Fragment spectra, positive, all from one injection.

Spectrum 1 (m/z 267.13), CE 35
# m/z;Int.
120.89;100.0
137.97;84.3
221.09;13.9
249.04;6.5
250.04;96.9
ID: Tentative composition C13H19N2O4+. This spectrum alone may not be enough to confirm it. RT 30.7 min.

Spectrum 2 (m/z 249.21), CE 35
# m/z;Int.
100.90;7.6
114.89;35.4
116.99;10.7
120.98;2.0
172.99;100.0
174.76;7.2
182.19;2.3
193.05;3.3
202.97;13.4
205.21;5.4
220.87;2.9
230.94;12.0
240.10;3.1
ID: Tentative composition C13H29O4+. This spectrum alone may not be enough to confirm it. RT 30.8 min.

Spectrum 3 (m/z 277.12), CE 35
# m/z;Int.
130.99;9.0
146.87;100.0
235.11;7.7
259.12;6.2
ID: Tentative composition C14H17N2O4+. This spectrum alone may not be enough to confirm it. RT 31.0 min.

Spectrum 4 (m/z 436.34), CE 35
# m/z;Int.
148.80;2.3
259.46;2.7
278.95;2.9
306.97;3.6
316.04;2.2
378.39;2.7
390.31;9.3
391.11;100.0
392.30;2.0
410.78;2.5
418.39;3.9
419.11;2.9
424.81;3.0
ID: Tentative composition C26H46NO4+. This spectrum alone may not be enough to confirm it. RT 31.2 min.

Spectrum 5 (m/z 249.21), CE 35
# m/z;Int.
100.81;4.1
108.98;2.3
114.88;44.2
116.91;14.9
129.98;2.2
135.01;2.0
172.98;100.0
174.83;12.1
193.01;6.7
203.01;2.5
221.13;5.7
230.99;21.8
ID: Tentative composition C13H29O4+. This spectrum alone may not be enough to confirm it. RT 31.3 min.

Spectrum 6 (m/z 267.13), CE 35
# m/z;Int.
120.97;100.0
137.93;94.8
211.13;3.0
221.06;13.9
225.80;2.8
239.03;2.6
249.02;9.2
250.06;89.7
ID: Tentative composition C13H19N2O4+. This spectrum alone may not be enough to confirm it. RT 31.4 min.

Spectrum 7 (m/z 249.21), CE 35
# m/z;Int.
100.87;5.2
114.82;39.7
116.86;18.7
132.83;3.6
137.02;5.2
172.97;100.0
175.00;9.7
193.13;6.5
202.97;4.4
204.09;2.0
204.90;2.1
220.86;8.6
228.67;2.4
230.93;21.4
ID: Tentative composition C13H29O4+. This spectrum alone may not be enough to confirm it. RT 31.4 min.

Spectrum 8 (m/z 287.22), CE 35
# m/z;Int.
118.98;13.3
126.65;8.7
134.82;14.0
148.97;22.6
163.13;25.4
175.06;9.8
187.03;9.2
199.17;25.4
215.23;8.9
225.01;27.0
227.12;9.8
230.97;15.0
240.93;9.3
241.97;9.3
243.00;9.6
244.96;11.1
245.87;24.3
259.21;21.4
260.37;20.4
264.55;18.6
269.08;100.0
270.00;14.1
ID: Tentative composition C16H31O4+. This spectrum alone may not be enough to confirm it. RT 31.6 min.

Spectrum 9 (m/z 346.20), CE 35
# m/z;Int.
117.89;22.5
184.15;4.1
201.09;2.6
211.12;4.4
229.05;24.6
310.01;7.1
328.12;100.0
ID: Tentative composition C15H28N3O6+. This spectrum alone may not be enough to confirm it. RT 31.6 min.

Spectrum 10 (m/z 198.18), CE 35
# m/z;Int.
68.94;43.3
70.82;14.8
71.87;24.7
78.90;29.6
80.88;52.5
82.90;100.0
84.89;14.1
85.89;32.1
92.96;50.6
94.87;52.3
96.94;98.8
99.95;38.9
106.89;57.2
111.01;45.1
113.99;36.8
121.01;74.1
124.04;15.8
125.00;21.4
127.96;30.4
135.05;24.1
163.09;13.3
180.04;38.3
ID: Tentative composition C12H24NO+. This spectrum alone may not be enough to confirm it. RT 31.7 min.

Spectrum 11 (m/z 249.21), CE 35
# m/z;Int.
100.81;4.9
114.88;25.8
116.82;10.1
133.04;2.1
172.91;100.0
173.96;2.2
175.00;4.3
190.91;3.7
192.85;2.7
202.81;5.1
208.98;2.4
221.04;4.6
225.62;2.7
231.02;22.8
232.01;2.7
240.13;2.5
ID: Tentative composition C13H29O4+. This spectrum alone may not be enough to confirm it. RT 31.7 min.

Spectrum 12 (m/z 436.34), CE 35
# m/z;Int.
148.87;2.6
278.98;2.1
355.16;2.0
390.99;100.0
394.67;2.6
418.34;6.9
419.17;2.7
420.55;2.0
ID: Tentative composition C26H46NO4+. This spectrum alone may not be enough to confirm it. RT 31.8 min.

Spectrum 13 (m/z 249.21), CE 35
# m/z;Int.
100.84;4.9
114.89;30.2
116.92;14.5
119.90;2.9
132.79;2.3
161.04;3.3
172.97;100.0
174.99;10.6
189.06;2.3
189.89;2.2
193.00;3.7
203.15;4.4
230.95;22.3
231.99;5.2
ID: Tentative composition C13H29O4+. This spectrum alone may not be enough to confirm it. RT 31.8 min.

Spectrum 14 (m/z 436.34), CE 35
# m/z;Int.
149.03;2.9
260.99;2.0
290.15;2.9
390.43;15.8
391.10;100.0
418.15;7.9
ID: Tentative composition C26H46NO4+. This spectrum alone may not be enough to confirm it. RT 31.9 min.

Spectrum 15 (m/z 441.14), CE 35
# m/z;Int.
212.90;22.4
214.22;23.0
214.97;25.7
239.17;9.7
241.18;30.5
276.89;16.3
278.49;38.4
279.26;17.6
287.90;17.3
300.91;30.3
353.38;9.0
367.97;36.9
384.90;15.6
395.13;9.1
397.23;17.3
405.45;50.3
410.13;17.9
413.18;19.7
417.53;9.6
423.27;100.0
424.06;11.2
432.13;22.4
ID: Tentative composition C18H26NaO11+. This spectrum alone may not be enough to confirm it. RT 32.2 min.

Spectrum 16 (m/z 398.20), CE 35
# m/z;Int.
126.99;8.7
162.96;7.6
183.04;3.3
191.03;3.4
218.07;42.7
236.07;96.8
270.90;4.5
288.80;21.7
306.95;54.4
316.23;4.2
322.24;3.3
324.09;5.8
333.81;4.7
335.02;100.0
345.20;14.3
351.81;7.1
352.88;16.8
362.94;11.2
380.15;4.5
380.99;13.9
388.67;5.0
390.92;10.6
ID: Tentative composition C16H32NO10+. This spectrum alone may not be enough to confirm it. RT 32.2 min.

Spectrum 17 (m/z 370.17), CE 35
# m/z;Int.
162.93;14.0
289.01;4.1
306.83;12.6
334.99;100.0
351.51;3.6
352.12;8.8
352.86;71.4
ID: Tentative composition C14H28NO10+. This spectrum alone may not be enough to confirm it. RT 32.3 min.

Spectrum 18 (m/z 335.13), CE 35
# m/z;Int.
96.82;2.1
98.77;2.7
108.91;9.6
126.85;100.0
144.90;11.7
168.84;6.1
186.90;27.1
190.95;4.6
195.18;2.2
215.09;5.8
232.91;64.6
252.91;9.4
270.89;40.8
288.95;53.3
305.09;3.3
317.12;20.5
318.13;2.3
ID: Tentative composition C14H23O9+. This spectrum alone may not be enough to confirm it. RT 32.3 min.

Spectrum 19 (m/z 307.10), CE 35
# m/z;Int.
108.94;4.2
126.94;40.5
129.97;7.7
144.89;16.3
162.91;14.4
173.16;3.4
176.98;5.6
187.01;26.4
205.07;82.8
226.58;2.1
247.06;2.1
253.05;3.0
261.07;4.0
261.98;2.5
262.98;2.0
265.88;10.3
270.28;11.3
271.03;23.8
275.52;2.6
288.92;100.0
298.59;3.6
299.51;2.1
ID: Tentative composition C12H19O9+. This spectrum alone may not be enough to confirm it. RT 32.4 min.

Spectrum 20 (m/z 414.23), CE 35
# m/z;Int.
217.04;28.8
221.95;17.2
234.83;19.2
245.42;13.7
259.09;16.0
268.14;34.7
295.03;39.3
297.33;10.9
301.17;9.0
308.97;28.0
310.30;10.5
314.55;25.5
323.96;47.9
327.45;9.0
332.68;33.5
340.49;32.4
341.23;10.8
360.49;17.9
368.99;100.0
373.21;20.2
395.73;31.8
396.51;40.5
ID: Tentative composition C17H36NO10+. This spectrum alone may not be enough to confirm it. RT 32.5 min.

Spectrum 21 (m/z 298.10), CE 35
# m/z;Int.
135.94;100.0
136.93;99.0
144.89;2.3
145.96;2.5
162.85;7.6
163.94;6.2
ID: Tentative composition C11H16N5O3S+. This spectrum alone may not be enough to confirm it. RT 32.8 min.

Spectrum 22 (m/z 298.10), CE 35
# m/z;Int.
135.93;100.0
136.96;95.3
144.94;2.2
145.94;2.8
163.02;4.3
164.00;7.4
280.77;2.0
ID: Tentative composition C11H16N5O3S+. This spectrum alone may not be enough to confirm it. RT 32.9 min.

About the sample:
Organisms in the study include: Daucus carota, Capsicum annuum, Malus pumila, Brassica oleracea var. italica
Mass spectrometer: LTQ-FT (Thermo Fisher Scientific)
This injection: tissue: fruit; isolate: KDRI2022_SE62_KP014; organism: Cucurbita maxima
Title: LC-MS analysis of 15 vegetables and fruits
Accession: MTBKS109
